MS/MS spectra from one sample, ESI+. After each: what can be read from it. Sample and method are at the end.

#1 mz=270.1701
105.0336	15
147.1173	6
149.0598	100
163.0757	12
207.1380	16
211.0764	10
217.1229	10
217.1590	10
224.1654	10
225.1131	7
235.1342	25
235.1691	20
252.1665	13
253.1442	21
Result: Ion C14H24NO4+, likely [M+NH4]+ of C14H20O4; structure open. Eluted at 7.6 min.

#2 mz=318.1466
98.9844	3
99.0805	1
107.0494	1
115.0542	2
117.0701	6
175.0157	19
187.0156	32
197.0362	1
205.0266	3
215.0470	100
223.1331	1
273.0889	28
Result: Candidate ion formulas, none certain: C14H25NO5P+ (score 0.76, explains 97%). If right, neutral C14H24NO5P, [M+H]+. If C14H25NO5P+: peaks explained: 273.0889 C12H18O5P+, 215.0470 C9H12O4P+, 187.0156 C7H8O4P+, 175.0157 C6H8O4P+, 117.0701 C9H9+. Precursor loses C2H7N to 273.0889. Eluted at 7.3 min.

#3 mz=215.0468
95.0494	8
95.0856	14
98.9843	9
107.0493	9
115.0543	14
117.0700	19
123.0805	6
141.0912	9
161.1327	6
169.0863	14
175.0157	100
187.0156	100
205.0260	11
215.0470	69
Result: Ion C9H12O4P+, likely [M+H]+ of C9H11O4P; structure open. Eluted at 7.2 min.
Fragment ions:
  95.0494 C6H7O+
  95.0856 C7H11+
  98.9843 H4O4P+
  107.0493 C7H7O+
  115.0543 C9H7+ (loss of H5O4P)
  117.0700 C9H9+ (loss of H3PO4)
  123.0805 C8H11O+ (loss of CHO3P)
  175.0157 C6H8O4P+ (loss of C3H4)
  187.0156 C7H8O4P+ (loss of C2H4)
  215.0470 C9H12O4P+ (precursor)

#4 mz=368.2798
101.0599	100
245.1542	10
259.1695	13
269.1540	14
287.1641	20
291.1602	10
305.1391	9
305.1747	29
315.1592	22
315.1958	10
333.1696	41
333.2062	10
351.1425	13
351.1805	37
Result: Ion C21H38NO4+, likely [M+NH4]+ of C21H34O4; structure open. Much of the strong signal is not assigned to this ion. Eluted at 7.4 min.

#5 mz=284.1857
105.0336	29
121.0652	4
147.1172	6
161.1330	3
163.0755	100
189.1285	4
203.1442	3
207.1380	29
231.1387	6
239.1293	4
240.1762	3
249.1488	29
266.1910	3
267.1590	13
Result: Ion C15H26NO4+, likely [M+NH4]+ of C15H22O4; structure open. Eluted at 7.4 min.

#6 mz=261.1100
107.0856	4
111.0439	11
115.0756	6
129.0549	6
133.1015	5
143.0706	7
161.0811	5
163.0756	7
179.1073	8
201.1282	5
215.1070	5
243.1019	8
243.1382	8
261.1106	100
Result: Ion C13H18NaO4+, likely [M+Na]+ of C13H18O4; structure open. A better scan would help confirm this. Eluted at 7.4 min.
Fragment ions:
  107.0856 C8H11+
  111.0439 C6H7O2+
  115.0756 C6H11O2+
  129.0549 C6H9O3+
  133.1015 C10H13+
  143.0706 C7H11O3+
  161.0811 C7H13O4+
  163.0756 C10H11O2+ (loss of C3H7NaO2)
  179.1073 C11H15O2+ (loss of C2H3NaO2)
  261.1106 C13H18NaO4+ (precursor)

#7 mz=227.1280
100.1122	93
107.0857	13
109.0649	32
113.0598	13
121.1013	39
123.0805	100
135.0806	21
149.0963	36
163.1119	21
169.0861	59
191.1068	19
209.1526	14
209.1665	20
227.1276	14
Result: Ion C12H19O4+, likely [M+H]+ of C12H18O4; structure open. Eluted at 7.3 min.
Fragment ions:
  107.0857 C8H11+
  109.0649 C7H9O+
  113.0598 C6H9O2+
  121.1013 C9H13+
  123.0805 C8H11O+
  135.0806 C9H11O+ (loss of C3H8O3)
  149.0963 C10H13O+ (loss of C2H6O3)
  163.1119 C11H15O+ (loss of CH2O2 + H2O)
  169.0861 C9H13O3+ (loss of C3H6O)
  191.1068 C12H15O2+ (loss of 2 H2O)
  227.1276 C12H19O4+ (precursor)

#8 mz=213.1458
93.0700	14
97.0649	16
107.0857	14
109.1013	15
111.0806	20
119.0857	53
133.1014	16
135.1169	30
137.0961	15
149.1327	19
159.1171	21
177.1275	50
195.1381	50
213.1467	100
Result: Fragments with one fitting formula: 137.0961 C9H13O+. Eluted at 7.3 min.

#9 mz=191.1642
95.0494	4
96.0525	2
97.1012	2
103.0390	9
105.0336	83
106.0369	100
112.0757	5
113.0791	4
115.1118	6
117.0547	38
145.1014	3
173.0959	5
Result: The ion is C10H23O3+. A better scan would help confirm this. Eluted at 7.2 min.

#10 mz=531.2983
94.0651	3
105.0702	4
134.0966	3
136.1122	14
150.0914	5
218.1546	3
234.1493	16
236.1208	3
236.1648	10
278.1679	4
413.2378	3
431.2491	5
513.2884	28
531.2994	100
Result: Precursor loses H2O to 513.2884. Fragments with one fitting formula: 150.0914 C9H12NO+, 136.1122 C9H14N+, 134.0966 C9H12N+, 105.0702 C8H9+, 94.0651 C6H8N+. Eluted at 7.2 min.

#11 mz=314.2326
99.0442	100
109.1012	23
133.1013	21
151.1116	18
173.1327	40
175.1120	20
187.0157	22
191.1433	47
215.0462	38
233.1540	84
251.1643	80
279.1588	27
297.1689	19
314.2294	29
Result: Ion C17H32NO4+, likely [M+NH4]+ of C17H28O4; structure open. Eluted at 7.2 min.
Fragment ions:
  99.0442 C5H7O2+
  109.1012 C8H13+
  133.1013 C10H13+
  151.1116 C10H15O+
  233.1540 C15H21O2+ (loss of C2H11NO2)
  251.1643 C15H23O3+ (loss of C2H9NO)
  314.2294 C17H32NO4+ (precursor)

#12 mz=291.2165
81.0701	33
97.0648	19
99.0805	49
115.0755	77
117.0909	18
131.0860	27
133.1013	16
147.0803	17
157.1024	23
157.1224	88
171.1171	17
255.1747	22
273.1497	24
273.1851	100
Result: Ion C15H31O5+, likely [M+H]+ of C15H30O5; structure open. Eluted at 7.6 min.
Fragment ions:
  81.0701 C6H9+
  97.0648 C6H9O+
  99.0805 C6H11O+
  115.0755 C6H11O2+
  117.0909 C6H13O2+
  131.0860 C10H11+
  133.1013 C10H13+
  147.0803 C10H11O+
  157.1224 C9H17O2+

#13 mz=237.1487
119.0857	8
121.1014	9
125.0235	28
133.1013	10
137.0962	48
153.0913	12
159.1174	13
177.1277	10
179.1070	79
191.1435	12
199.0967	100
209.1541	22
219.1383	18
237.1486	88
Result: The ion is C14H21O3+. Eluted at 7.4 min.
Fragment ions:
  119.0857 C9H11+
  121.1014 C9H13+
  125.0235 C6H5O3+
  133.1013 C10H13+
  137.0962 C9H13O+
  153.0913 C9H13O2+ (loss of C5H8O)
  159.1174 C12H15+ (loss of C2H6O3)
  177.1277 C12H17O+ (loss of C2H4O2)
  179.1070 C11H15O2+ (loss of C3H6O)
  191.1435 C13H19O+ (loss of CH2O2)
  209.1541 C13H21O2+ (loss of CO)
  219.1383 C14H19O2+ (loss of H2O)
  237.1486 C14H21O3+ (precursor)

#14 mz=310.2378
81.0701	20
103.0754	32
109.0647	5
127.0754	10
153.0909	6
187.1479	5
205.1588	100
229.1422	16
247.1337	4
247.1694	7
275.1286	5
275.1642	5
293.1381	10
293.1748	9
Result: Ion C18H32NO3+, likely [M+NH4]+ of C18H28O3; structure open. Eluted at 7.4 min.
Fragment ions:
  81.0701 C6H9+
  103.0754 C5H11O2+
  109.0647 C7H9O+
  127.0754 C7H11O2+
  153.0909 C9H13O2+
  205.1588 C14H21O+
  247.1694 C16H23O2+ (loss of C2H9NO)

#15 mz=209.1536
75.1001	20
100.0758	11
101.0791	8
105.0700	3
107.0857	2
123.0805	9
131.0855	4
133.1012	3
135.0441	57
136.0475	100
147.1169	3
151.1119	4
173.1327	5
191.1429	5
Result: Ion C13H21O2+, likely [M+H]+ of C13H20O2; structure open. Eluted at 7.5 min.

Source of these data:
Source given for the study: environmental samples
MS platform: Q Exactive
Run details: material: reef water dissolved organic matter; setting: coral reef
Study: Moorea2021 Diel PearlJam Recharge
Accession: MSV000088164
